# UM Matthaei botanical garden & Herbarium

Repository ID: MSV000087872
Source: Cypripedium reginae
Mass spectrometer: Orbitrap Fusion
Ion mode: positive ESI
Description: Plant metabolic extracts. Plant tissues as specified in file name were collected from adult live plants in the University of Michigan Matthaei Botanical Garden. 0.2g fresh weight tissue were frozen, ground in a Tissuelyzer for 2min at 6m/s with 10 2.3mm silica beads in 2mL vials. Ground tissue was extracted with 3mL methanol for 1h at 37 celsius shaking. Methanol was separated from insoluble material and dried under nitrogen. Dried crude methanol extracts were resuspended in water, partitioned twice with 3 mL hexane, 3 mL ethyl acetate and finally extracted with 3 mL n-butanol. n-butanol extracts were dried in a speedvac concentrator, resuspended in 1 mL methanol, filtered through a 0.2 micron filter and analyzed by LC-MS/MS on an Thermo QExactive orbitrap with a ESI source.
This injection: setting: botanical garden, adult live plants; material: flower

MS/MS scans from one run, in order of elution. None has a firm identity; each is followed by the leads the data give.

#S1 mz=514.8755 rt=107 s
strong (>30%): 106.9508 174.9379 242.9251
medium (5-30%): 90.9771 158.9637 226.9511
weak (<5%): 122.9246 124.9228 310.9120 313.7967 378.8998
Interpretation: Likely inorganic or metal-containing ion. (p = 0.80)

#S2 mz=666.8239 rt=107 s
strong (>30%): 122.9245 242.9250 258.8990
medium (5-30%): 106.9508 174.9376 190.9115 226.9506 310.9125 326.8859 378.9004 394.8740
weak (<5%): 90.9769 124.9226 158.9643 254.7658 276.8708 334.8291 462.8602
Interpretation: Likely inorganic or metal-containing ion. (p = 0.80)

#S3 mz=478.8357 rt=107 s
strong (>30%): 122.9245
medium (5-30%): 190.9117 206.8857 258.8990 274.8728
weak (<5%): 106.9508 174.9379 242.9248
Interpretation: Likely inorganic or metal-containing ion. (p = 0.80)

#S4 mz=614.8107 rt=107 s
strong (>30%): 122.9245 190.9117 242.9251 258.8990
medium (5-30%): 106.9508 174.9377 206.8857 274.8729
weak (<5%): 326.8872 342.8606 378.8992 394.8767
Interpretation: Likely inorganic or metal-containing ion. (p = 0.80)

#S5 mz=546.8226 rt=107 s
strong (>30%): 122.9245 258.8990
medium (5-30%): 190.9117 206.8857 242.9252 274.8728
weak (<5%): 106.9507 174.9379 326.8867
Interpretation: Likely inorganic or metal-containing ion. (p = 0.80)

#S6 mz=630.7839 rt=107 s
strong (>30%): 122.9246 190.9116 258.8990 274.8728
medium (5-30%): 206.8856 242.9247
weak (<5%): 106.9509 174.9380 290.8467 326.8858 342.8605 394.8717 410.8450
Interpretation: Likely inorganic or metal-containing ion. (p = 0.80)

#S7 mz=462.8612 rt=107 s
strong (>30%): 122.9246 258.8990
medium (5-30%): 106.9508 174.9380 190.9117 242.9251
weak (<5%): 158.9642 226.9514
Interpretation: Likely inorganic or metal-containing ion. (p = 0.80)

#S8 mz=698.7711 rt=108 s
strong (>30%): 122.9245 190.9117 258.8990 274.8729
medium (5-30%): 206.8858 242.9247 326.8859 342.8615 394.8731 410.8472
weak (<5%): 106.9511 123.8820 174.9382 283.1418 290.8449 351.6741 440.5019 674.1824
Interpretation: Likely inorganic or metal-containing ion. (p = 0.80)

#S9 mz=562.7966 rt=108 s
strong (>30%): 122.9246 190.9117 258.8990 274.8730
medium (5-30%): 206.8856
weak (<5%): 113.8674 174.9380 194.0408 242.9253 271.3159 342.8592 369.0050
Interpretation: Likely inorganic or metal-containing ion. (p = 0.80)

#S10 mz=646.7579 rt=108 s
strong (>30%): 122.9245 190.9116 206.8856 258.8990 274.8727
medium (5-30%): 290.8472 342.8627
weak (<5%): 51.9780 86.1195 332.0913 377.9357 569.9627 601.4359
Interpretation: Likely inorganic or metal-containing ion. (p = 0.80)

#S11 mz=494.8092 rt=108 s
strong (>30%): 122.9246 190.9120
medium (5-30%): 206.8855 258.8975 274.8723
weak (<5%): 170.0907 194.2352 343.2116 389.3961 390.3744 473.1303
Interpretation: Likely inorganic or metal-containing ion. (p = 0.80)

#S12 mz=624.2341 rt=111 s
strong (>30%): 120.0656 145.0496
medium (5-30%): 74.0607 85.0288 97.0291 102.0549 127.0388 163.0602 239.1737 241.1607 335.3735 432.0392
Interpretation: Best ion formula, uncertain: C22H42NO19+. This ion alone may not settle the call. (p = 0.75)

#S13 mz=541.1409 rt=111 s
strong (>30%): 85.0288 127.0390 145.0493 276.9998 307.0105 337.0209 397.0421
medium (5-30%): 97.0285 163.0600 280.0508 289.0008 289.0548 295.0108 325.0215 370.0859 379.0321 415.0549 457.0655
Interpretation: Best ion formula, uncertain: C20H22N8NaO9+. This ion alone may not settle the call. (p = 0.60)

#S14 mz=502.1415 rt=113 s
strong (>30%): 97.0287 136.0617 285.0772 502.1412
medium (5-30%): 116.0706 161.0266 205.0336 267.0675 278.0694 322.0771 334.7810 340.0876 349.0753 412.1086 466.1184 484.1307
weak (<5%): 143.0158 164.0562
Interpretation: Precursor loses H2O to 484.1307. Small ions: 136.0617 C5H6N5+, 116.0706 C5H10NO2+, 97.0287 C5H5O2+. Commonly read as 136.0617 (protonated adenine), though other structures fit. Candidate ion formulas, none certain: C20H21FN9O4S+, score 0.50. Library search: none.

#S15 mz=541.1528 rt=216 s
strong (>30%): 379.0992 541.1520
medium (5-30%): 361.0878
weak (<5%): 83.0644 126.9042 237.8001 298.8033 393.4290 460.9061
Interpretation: Precursor loses C6H10O5 to 379.0992. Best ion formula, uncertain: C22H30NaO14+.

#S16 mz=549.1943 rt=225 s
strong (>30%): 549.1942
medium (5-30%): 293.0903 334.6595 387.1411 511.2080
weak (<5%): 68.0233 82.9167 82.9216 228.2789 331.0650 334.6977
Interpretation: Precursor loses C6H10O5 to 387.1411. Best ion formula, uncertain: C25H34NaO12+.

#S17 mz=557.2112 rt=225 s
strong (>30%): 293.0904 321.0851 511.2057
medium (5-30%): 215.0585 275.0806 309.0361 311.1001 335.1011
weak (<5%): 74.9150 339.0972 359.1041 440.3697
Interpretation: Precursor loses CH2O2 to 511.2057. Formula: undetermined. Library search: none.

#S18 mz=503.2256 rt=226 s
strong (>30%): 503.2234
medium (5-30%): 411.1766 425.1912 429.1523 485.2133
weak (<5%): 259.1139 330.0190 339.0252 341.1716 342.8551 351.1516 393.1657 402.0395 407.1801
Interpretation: Best ion formula, uncertain: C25H36NaO9+.

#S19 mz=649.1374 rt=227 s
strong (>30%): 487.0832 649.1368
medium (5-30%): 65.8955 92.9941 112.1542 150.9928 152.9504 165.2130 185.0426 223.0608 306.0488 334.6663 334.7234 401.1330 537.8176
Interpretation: Assigned ions: 223.0608 C11H11O5+, 185.0426 C6H10NaO5+, 92.9941 C3H2NaO2+. Ion C27H30NaO17+, likely [M+Na]+ of C27H30O17; structure open.

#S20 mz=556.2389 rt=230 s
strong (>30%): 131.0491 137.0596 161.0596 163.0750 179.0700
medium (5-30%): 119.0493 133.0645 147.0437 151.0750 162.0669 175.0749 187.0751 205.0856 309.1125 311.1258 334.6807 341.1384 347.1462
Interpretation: [M+NH4]+ of C26H34O12; a weak lead is COc1cc(C(OC2OC(CO)C(O)C(O)C2O)C(CO)Oc2ccc(C=CCO)cc2OC)ccc1O or something close to it. (p = 0.53).
Structure candidates for C26H34O12 [M+NH4]+, most likely first: Citrusin A, COc1cc(C=CCO)ccc1OC(CO)C(O)c1ccc(OC2OC(CO)C(O)C(O)C2O)c(OC)c1: 0.30; COc1ccc(C(OC2OC(CO)C(O)C(O)C2O)C(CO)Oc2ccc(C=CCO)cc2OC)cc1O: 0.13; COc1cc(C(OC2OC(CO)C(O)C(O)C2O)C(CO)Oc2ccc(C=CCO)cc2OC)ccc1O: 0.11; COc1cc(C(O)C(CO)Oc2ccc(C=CCOC3OC(CO)C(O)C(O)C3O)cc2OC)ccc1O: 0.07; COc1cc(C(O)C(COC2OC(CO)C(O)C(O)C2O)Oc2ccc(C=CCO)cc2OC)ccc1O: 0.07; something else: 0.32

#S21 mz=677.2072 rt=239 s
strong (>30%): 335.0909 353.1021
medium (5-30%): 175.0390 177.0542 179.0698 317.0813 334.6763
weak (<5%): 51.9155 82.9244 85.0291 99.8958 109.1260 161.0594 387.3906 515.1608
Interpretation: Precursor loses C12H20O10 to 353.1021. Main product ions: 353.1021 C20H17O6+, 335.0909 C20H15O5+, 317.0813 C20H13O4+, 179.0698 C10H11O3+, 177.0542 C10H9O3+, 175.0390 C10H7O3+. Best ion formula, uncertain: C32H37O16+. (p = 0.85)

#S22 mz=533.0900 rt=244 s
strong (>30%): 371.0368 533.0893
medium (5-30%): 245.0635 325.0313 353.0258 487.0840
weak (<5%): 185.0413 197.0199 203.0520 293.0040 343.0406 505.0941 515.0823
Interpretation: Precursor loses CH2O2 to 487.0840, C6H10O5 to 371.0368, C6H12O6 to 353.0258. Best ion formula, uncertain: C22H22NaO14+. (p = 0.73)

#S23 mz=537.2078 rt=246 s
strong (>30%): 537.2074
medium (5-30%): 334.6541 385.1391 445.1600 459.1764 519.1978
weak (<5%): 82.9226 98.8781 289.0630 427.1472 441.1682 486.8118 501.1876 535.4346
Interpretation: Precursor loses H2O to 519.1978, 2 H2O to 501.1876. Best ion formula, uncertain: C25H33N2O11+. A better scan would help confirm this. (p = 0.69)

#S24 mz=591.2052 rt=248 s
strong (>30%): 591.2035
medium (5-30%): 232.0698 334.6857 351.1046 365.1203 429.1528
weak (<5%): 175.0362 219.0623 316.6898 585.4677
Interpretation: Precursor loses C6H10O5 to 429.1528. [M+Na]+ of C27H36O13; a weak lead is Citrusin B, COc1cc(C(O)C(CO)Oc2c(OC)cc(C=CCO)cc2OC)ccc1OC1OC(CO)C(O)C(O)C1O or something close to it. (p = 0.58).
Structure candidates for C27H36O13 [M+Na]+, most likely first: Citrusin B, COc1cc(C(O)C(CO)Oc2c(OC)cc(C=CCO)cc2OC)ccc1OC1OC(CO)C(O)C(O)C1O: 0.58; something else: 0.42

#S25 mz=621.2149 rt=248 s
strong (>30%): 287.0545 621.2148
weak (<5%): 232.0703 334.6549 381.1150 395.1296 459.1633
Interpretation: [M+Na]+ of C28H38O14; a weak lead is COc1cc(C=CCO)cc(OC)c1OC(CO)C(O)c1cc(OC)c(OC2OC(CO)C(O)C(O)C2O)c(OC)c1 or something close to it. (p = 0.50).
Structure candidates for C28H38O14 [M+Na]+, most likely first: COc1cc(C=CCO)cc(OC)c1OC(CO)C(O)c1cc(OC)c(OC2OC(CO)C(O)C(O)C2O)c(OC)c1: 0.07; COc1cc(C(O)C(COC2OC(CO)C(O)C(O)C2O)Oc2c(OC)cc(CC=CO)cc2OC)cc(OC)c1O: 0.05; something else: 0.88
